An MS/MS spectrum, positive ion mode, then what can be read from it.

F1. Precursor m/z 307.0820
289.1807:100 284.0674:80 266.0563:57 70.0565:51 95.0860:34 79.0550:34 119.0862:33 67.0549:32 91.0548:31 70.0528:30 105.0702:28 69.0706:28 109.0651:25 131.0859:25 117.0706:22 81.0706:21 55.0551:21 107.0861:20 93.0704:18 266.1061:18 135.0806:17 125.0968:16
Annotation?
Tentative composition C16H11N4O3+. The call may need more than this one scan. RT = 4.7 min

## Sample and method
Organism or sample type: Papio
Acquired on: Q Exactive
Preparation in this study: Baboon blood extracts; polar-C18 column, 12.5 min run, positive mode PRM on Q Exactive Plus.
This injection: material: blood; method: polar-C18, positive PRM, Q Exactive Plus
Dataset: Massive UTEP BB Pos PRM 04192019
